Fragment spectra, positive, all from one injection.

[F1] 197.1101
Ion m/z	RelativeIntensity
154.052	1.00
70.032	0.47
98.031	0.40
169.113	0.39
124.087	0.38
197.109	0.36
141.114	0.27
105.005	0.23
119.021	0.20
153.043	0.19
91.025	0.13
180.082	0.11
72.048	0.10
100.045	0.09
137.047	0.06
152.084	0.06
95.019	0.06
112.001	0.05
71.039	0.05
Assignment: No formula scored well. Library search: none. Retention time: 4.7 min.

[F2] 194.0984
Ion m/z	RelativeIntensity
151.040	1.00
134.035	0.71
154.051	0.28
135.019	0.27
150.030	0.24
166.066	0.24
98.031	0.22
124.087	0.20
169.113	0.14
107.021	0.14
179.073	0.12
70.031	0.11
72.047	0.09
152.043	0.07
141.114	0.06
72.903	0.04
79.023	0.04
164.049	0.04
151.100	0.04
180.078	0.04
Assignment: Neutral losses: C2H4 to 166.066. No formula scored well. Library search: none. Retention time: 4.5 min.

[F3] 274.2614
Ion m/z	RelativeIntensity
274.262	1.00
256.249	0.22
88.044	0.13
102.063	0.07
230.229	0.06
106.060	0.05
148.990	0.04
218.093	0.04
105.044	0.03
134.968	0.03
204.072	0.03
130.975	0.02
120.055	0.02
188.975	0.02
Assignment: Neutral losses: H2O to 256.249. No formula scored well. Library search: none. Retention time: 4.2 min.

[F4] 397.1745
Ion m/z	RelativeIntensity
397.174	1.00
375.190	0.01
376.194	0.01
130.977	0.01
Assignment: Best ion formula, uncertain: C20H26N2NaO5+. This scan alone may not settle the call. Retention time: 4.6 min.

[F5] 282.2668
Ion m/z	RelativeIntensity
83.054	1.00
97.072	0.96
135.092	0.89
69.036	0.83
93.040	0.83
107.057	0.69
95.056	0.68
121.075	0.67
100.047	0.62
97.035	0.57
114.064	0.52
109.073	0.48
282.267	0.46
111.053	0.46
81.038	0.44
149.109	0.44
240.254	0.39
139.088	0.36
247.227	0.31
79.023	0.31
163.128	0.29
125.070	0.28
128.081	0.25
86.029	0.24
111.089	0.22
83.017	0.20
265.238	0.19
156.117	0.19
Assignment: No formula scored well. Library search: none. Retention time: 6.0 min.

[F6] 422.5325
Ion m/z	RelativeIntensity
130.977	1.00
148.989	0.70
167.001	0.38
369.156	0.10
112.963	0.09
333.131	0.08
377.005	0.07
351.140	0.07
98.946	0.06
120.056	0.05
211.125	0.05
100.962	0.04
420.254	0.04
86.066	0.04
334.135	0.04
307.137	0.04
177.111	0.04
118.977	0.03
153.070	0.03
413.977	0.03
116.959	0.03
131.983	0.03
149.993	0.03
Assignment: Reads as inorganic or metal-containing ion. Retention time: 4.3 min.

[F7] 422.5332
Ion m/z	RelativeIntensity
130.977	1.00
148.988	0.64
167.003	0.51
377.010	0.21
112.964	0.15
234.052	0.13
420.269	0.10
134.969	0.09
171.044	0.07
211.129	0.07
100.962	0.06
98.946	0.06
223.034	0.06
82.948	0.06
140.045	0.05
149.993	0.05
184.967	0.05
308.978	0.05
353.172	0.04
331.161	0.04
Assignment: Reads as inorganic or metal-containing ion. Retention time: 4.8 min.

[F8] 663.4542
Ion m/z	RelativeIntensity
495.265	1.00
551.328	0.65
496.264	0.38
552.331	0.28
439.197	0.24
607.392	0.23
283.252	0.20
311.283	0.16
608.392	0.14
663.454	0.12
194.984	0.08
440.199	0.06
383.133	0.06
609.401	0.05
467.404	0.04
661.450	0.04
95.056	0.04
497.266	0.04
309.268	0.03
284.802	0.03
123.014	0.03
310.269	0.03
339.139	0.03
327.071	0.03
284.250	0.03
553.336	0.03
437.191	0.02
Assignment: [M+H]+ of C42H63O4P, probably Tris(2,4-di-tert-butylphenyl)phosphate, CC(C)(C)c1ccc(OP(=O)(Oc2ccc(C(C)(C)C)cc2C(C)(C)C)Oc2ccc(C(C)(C)C)cc2C(C)(C)C)c(C(C)(C)C)c1. Likely class: Organic phosphoric acids and derivatives. Retention time: 7.4 min.
Peak assignments: 607.392: C38H56O4P+; 551.328: C34H48O4P+; 495.265: C30H40O4P+
Candidates for C42H63O4P [M+H]+, with the chance of each: Tris(2,4-di-tert-butylphenyl)phosphate, CC(C)(C)c1ccc(OP(=O)(Oc2ccc(C(C)(C)C)cc2C(C)(C)C)Oc2ccc(C(C)(C)C)cc2C(C)(C)C)c(C(C)(C)C)c1 0.82; none of these 0.18

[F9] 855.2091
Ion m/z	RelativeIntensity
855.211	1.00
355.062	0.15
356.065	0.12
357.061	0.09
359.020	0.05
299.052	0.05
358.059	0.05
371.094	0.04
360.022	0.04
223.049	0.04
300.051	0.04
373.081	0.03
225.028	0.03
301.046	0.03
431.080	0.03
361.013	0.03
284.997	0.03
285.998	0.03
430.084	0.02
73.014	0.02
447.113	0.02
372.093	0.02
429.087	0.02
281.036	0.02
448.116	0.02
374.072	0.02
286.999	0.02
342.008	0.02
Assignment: Best ion formula, uncertain: C42H40NaO18+. This scan alone may not settle the call. Retention time: 7.6 min.
Peak assignments: 855.211: precursor; 448.116: C25H20O8+•; 447.113: C18H23O13+; 431.080: C15H20NaO13+; 371.094: C14H20NaO10+; 357.061: C18H13O8+; 356.065: C20H13NaO5+•; 355.062: C13H16NaO10+; 299.052: C14H12NaO6+

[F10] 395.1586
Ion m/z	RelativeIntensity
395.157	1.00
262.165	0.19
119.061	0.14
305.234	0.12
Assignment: Best ion formula, uncertain: C20H24N2NaO5+. Retention time: 5.7 min.

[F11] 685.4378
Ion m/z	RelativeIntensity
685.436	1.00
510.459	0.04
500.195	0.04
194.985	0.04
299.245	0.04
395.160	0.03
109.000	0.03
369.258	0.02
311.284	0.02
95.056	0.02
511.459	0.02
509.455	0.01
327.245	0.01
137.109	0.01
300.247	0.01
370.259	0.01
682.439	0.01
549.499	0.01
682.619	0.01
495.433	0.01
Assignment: Best ion formula, uncertain: C37H67O7P2+. This scan alone may not settle the call. Retention time: 7.1 min.

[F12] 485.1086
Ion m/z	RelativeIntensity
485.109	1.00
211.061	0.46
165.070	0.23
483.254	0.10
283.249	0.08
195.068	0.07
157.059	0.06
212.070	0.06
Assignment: Reads as siloxane background ion. This scan alone may not settle the call. Retention time: 5.8 min.

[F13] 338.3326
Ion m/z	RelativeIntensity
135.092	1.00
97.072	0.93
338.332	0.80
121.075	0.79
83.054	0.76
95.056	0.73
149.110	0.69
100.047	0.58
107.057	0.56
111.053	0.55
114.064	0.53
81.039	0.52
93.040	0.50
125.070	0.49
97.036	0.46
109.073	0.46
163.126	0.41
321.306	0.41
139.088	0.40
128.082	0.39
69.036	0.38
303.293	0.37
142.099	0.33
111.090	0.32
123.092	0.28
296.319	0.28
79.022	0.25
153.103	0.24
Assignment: Neutral losses: NH3 to 321.306. Small ions: 135.092 C8H11N2+, 128.082 C5H10N3O+, 123.092 C7H11N2+. No formula scored well. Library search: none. Retention time: 6.8 min.

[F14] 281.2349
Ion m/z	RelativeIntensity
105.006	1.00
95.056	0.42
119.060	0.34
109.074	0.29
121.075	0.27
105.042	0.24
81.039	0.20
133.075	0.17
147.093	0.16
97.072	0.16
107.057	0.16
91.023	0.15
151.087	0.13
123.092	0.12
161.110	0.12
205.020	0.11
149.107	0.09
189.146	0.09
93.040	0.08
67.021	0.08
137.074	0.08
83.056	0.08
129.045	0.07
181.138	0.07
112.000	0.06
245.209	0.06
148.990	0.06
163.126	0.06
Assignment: Small ions: 149.107 C9H13N2+, 123.092 C7H11N2+. No formula scored well. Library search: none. Retention time: 5.2 min.

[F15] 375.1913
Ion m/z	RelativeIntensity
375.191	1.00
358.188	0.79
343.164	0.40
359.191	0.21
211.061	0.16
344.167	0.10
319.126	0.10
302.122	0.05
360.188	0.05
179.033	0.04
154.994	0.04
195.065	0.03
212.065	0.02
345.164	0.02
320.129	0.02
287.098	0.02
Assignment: Best ion formula, uncertain: C20H27N2O5+. This ion alone may not settle the call. Retention time: 4.6 min.

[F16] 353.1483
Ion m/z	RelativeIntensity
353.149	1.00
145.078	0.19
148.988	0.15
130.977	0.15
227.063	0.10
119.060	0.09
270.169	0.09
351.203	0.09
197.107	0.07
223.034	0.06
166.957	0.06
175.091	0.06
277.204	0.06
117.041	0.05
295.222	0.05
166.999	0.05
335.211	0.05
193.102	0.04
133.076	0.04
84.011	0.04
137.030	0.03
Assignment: Best ion formula, uncertain: C18H22N2NaO4+. This scan alone may not settle the call. Retention time: 4.3 min.

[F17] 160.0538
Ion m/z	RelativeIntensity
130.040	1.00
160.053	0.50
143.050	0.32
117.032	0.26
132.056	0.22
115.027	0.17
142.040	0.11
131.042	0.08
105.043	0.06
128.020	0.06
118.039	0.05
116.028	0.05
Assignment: No formula scored well. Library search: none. Retention time: 7.1 min.

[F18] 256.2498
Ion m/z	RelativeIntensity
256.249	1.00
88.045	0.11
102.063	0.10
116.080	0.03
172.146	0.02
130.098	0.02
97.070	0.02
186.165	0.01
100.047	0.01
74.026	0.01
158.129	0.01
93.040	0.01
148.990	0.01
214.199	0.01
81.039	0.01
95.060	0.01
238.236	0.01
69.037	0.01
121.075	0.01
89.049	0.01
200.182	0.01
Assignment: No formula scored well. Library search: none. Retention time: 5.9 min.

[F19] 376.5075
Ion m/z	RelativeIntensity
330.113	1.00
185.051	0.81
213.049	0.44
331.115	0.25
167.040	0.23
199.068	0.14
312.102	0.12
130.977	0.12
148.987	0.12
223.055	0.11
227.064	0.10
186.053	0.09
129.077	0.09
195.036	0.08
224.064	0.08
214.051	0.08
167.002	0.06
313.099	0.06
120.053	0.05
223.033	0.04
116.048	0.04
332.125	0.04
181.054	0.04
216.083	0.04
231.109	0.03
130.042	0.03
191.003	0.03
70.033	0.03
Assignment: Reads as inorganic or metal-containing ion. This scan alone may not settle the call. Retention time: 4.1 min.

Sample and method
Organism listed for the study: Skin microbe isolates
Mass spectrometer: impact HD
Medium: TSB
Extract: SPE HLB, 100% MeOH elution
Setting: human skin isolate
Material: culture extract of skin isolate
Title: Human Skin Microbiome Isolates
